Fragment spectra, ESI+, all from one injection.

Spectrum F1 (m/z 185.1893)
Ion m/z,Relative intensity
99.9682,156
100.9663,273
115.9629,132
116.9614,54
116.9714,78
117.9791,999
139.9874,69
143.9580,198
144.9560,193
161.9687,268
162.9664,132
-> Ion formula C12H25O+; adduct and structure open. This scan alone may not settle the call. Some main peaks are unassigned, so the spectrum may be mixed. Eluted at 199 s.

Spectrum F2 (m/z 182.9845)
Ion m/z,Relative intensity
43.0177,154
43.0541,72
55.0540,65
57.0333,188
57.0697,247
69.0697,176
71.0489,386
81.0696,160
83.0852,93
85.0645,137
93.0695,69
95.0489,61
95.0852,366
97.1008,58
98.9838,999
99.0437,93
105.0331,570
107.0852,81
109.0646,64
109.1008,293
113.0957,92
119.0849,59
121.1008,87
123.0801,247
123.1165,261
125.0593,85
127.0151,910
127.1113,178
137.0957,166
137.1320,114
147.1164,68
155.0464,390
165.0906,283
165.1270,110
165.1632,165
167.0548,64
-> Likely inorganic or metal-containing ion. This scan alone may not settle the call. Eluted at 198 s.

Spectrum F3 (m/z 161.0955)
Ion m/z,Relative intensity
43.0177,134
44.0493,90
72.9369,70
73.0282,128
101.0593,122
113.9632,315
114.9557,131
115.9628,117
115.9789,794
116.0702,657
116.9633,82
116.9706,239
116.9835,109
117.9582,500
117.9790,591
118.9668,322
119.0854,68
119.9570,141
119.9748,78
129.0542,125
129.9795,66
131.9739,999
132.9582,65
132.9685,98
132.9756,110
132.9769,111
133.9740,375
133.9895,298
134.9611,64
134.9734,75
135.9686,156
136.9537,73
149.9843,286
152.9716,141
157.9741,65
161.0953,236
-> Ion formula C11H13O+; adduct and structure open. Another ion of the same compound would help confirm this. Some main peaks are unassigned, so the spectrum may be mixed. Eluted at 200 s.

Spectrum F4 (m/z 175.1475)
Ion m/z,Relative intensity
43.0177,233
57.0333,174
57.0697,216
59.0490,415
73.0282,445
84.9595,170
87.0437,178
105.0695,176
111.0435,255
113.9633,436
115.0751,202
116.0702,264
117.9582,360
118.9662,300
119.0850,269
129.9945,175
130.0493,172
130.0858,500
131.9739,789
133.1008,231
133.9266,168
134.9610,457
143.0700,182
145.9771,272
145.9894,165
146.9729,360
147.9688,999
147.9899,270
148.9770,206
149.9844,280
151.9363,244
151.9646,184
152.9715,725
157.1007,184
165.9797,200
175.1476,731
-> Ion formula C13H19+; adduct and structure open. May be an in-source fragment. Some main peaks are unassigned, so the spectrum may be mixed. Eluted at 200 s.

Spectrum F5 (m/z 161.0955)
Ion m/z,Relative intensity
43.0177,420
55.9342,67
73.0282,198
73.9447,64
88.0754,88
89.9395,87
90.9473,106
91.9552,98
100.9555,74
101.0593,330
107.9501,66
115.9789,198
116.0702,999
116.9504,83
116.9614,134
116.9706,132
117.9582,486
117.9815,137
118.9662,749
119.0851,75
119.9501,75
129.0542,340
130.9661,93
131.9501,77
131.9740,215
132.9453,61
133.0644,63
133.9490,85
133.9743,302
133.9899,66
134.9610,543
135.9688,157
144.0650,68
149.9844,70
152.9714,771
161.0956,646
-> Ion formula probably C11H13O+. Another ion of the same compound would help confirm this. Some main peaks are unassigned, so the spectrum may be mixed. Eluted at 198 s.

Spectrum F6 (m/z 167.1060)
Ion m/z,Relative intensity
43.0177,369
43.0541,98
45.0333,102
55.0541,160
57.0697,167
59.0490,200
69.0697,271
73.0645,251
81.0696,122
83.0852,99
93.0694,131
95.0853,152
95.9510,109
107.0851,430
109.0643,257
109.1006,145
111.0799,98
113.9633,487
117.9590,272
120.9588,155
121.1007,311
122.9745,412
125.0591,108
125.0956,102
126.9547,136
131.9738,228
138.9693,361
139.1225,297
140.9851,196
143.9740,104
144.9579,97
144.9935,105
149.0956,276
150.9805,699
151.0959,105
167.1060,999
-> Ion C10H15O2+, likely [M+H]+ of C10H14O2; structure open. Eluted at 199 s.

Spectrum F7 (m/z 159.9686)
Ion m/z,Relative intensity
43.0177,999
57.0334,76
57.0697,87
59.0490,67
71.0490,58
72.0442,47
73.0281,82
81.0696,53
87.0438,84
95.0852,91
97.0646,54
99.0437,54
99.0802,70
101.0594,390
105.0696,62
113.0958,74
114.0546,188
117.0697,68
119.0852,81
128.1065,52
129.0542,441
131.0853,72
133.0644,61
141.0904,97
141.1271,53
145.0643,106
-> Likely iron adduct ion: FeC3H6NO3+. This scan alone may not settle the call. Eluted at 197 s.

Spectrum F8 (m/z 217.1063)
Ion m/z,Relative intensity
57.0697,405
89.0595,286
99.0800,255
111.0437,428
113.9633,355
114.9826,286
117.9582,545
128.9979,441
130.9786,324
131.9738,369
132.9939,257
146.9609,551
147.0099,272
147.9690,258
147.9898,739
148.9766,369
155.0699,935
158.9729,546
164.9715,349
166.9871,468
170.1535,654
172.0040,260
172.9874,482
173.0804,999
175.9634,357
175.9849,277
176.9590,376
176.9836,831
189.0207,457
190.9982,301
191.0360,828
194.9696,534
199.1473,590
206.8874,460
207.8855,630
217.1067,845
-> Ion formula probably C10H17O5+. Some main peaks are unassigned, so the spectrum may be mixed. Eluted at 199 s.

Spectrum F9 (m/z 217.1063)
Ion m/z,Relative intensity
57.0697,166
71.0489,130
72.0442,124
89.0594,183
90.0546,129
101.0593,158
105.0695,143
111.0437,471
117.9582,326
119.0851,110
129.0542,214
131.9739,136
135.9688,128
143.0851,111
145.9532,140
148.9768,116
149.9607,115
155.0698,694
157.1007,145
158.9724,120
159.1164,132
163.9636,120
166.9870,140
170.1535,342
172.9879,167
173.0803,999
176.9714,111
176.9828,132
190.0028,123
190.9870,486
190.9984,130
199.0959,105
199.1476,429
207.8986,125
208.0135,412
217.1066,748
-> Ion formula probably C10H17O5+. Eluted at 199 s.

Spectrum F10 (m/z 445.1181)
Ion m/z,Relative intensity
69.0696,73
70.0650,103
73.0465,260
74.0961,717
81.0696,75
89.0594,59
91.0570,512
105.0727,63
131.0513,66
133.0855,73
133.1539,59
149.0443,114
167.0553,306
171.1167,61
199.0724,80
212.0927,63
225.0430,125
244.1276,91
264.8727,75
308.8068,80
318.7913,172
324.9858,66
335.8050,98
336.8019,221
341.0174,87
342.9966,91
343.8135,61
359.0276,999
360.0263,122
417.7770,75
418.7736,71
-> Ion formula probably C20H26KN2O5S+. Eluted at 200 s.

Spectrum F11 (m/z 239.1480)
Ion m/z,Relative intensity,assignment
57.0697,215,C4H9+ (C6H14O6 lost)
59.0490,232,C3H7O+ (C7H16O5 lost)
69.0697,113,C5H9+ (C5H14O6 lost)
71.0490,124,C4H7O+ (C6H16O5 lost)
73.0282,615,C3H5O2+ (C7H18O4 lost)
81.0696,143,C6H9+ (C4H14O6 lost)
87.0437,227,C4H7O2+ (C6H16O4 lost)
89.0594,999,C4H9O2+ (C6H14O4 lost)
93.0696,72,C7H9+ (C3H14O6 lost)
95.0852,197,C7H11+ (C3H12O6 lost)
99.0438,102,C5H7O2+ (C5H16O4 lost)
107.0851,122,C8H11+ (C2H12O6 lost)
109.0643,91,C7H9O+ (C3H14O5 lost)
109.1008,156,C8H13+ (C2H10O6 lost)
119.0851,118,C9H11+ (CH12O6 lost)
121.1009,102,C9H13+ (CH10O6 lost)
123.0800,102,C8H11O+ (C2H12O5 lost)
123.1164,112,C9H15+ (CH8O6 lost)
125.0957,120,C8H13O+ (C2H10O5 lost)
133.0855,454,C6H13O3+ (C4H10O3 lost)
133.1006,115,
135.0800,90,C9H11O+ (CH12O5 lost)
135.1165,71,
137.0959,76,C9H13O+ (CH10O5 lost)
147.1166,74,
151.1112,86,
161.0956,84,
161.1318,84,
175.1476,71,
179.1062,129,
195.1222,454,C8H19O5+ (C2H4O lost)
203.1428,78,
203.1787,73,
220.1770,90,
221.1167,105,
221.1532,167,
-> [M+H]+ of C10H22O6; a weak lead is pentaethylene glycol, OCCOCCOCCOCCOCCO or something close to it. Class: Organooxygen compounds. Eluted at 199 s.
Candidates for C10H22O6 [M+H]+, with the chance of each: 42% pentaethylene glycol, OCCOCCOCCOCCOCCO; 58% not listed

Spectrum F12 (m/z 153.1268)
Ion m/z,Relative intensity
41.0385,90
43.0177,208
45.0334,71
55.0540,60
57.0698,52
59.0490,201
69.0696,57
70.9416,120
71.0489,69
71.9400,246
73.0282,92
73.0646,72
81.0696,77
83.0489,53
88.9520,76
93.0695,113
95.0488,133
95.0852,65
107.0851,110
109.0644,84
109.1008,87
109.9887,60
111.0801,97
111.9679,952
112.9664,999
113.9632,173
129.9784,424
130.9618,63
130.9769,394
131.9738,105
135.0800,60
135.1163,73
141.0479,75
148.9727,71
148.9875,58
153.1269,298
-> Ion C10H17O+, likely [M+H]+ of C10H16O; structure open. Some main peaks are unassigned, so the spectrum may be mixed. Eluted at 199 s.

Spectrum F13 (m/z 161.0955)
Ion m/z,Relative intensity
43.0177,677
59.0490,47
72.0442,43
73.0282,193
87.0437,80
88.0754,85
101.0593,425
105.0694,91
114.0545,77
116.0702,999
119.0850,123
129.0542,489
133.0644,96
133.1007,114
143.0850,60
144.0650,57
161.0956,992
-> Ion formula probably C11H13O+. The call may need more than this one scan. Eluted at 199 s.

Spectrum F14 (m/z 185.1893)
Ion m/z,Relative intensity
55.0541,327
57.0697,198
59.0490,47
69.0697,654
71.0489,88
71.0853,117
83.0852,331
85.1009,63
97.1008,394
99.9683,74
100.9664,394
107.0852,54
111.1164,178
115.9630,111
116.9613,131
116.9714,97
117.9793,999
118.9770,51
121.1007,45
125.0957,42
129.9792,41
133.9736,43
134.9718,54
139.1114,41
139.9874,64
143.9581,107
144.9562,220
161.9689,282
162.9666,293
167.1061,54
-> Ion C12H25O+, likely [M+H]+ of C12H24O; structure open. Some main peaks are unassigned, so the spectrum may be mixed. Eluted at 198 s.

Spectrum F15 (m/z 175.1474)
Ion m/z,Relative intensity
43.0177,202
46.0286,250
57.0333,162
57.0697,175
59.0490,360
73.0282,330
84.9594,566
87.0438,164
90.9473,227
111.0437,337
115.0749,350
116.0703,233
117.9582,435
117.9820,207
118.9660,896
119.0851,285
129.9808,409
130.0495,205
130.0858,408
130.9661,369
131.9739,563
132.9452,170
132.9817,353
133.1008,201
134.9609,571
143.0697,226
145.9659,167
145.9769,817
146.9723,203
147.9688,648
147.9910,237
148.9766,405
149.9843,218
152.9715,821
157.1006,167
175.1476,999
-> Ion formula C13H19+; adduct and structure open. May be an in-source fragment. Some main peaks are unassigned, so the spectrum may be mixed. Eluted at 199 s.

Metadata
Species: Archangium primigenium
Instrument: Orbitrap Fusion
Run details: method: Orbitrap Fusion
Study: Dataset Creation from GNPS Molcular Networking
Tags: Archangium
Accession: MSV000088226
